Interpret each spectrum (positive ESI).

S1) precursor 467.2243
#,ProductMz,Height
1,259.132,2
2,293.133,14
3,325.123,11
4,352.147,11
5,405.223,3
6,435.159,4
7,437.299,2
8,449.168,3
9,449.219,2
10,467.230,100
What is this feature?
Unknown. RT = 370 s

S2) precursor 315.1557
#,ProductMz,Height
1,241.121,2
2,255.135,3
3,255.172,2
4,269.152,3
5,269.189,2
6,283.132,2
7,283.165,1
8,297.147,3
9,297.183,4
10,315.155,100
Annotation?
Composition C17H24NaO4+; not identified further. Another ion of the same compound would help confirm this. RT = 491 s

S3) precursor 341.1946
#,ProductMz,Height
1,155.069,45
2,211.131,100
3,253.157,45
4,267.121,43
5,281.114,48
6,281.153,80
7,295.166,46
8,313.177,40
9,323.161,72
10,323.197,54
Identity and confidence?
Ion formula probably C18H29O6+. RT = 494 s

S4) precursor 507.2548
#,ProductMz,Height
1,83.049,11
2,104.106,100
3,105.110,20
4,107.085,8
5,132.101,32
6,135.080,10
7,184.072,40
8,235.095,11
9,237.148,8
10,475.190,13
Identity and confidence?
Low-mass fragments fit 132.101 C6H14NO2+, 104.106 C5H14NO+, 83.049 C5H7O+. Possible markers: 104.106 (choline). RT = 515 s

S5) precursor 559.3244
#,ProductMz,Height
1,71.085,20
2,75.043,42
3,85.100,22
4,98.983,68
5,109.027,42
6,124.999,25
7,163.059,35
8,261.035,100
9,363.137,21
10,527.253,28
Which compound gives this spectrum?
Low-mass fragments fit 163.059 C6H11O5+, 109.027 C6H5O2+, 85.100 C6H13+, 75.043 C3H7O2+, 71.085 C5H11+. Possible markers: 163.059 (hexose oxonium). RT = 600 s

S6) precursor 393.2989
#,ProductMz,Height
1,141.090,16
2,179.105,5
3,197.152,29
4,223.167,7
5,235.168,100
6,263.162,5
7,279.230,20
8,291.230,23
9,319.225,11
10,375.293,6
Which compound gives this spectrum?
Likely formula C24H40O4 ([M+H]+, ion C24H41O4+). RT = 627 s.
Assigned peaks: 141.090: C8H13O2+; 179.105: C11H15O2+; 197.152: C12H21O2+; 223.167: C14H23O2+; 235.168: C15H23O2+; 263.162: C16H23O3+; 279.230: C18H31O2+; 291.230: C19H31O2+; 319.225: C20H31O3+

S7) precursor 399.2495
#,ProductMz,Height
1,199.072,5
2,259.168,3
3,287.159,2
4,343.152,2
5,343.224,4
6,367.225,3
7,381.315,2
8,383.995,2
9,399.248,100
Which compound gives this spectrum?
Ion formula probably C18H40O7P+. RT = 636 s

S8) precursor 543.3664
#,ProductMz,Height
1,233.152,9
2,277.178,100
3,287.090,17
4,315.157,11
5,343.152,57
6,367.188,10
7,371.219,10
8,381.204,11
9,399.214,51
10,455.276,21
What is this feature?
Ion formula probably C33H51O6+. RT = 645 s.
Assigned peaks: 233.152: C15H21O2+; 277.178: C17H25O3+; 287.090: C16H15O5+; 315.157: C19H23O4+; 343.152: C20H23O5+; 371.219: C23H31O4+; 399.214: C24H31O5+; 455.276: C28H39O5+
Possible structures for C33H50O6 [M+H]+ (probability): 10% CCCCCCCCOc1ccccc1OCCOCCOc1c(C=O)cccc1OCCCCCCCC; 90% something else

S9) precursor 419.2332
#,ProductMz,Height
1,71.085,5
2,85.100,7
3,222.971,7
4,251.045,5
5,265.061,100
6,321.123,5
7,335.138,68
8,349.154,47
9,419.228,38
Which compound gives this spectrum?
Tentative formulas, best first: C24H36O4P+ 0.82. The first would be C24H35O4P as [M+H]+. Under C24H36O4P+: assigned ions: 349.154 C19H26O4P+, 335.138 C18H24O4P+, 321.123 C17H22O4P+, 265.061 C13H14O4P+, 251.045 C12H12O4P+, 85.100 C6H13+, 71.085 C5H11+. RT = 647 s

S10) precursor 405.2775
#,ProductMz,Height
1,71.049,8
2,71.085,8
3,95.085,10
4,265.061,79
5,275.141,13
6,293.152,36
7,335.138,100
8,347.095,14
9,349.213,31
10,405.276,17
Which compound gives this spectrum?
Neutral losses: C4H8 to 349.213. Low-mass fragments fit 95.085 C7H11+, 71.085 C5H11+, 71.049 C4H7O+. RT = 650 s

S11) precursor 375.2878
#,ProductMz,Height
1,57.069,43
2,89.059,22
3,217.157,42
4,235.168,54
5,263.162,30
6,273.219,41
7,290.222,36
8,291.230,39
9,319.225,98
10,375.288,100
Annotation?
Ion formula probably C24H39O3+. RT = 671 s.
Assigned peaks: 57.069: C4H9+; 217.157: C15H21O+; 235.168: C15H23O2+; 263.162: C16H23O3+; 273.219: C19H29O+; 290.222: C19H30O2+•; 291.230: C19H31O2+; 319.225: C20H31O3+; 375.288: precursor

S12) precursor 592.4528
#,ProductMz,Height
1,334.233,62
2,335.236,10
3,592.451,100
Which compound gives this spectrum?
Likely formula C33H63NO6 ([M+Na]+, ion C33H63NNaO6+). Likely class: Carboxylic acids and derivatives. RT = 720 s.
Assigned peaks: 334.233: C18H33NNaO3+; 592.451: precursor
Possible structures for C33H63NO6 [M+Na]+ (probability): 12% CC(C)CCCCCCCCCCC(CC(=O)NCC(=O)O)OC(=O)CC(O)CCCCCCCCCC(C)C (in silico); 5% COC(=O)CNC(=O)CC(CCCCCCCCCC(C)C)OC(=O)CC(O)CCCCCCCCCC(C)C (in silico); 83% something else

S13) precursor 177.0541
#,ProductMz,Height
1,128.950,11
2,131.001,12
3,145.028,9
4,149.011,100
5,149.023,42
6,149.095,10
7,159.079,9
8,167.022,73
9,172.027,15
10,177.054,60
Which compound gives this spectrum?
Probably not a sample metabolite as such: calcium adduct ion, CaC5H12N3Na+. RT = 892 s

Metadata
Source given for the study: environmental samples
Acquired on: LTQ Orbitrap Elite
Material: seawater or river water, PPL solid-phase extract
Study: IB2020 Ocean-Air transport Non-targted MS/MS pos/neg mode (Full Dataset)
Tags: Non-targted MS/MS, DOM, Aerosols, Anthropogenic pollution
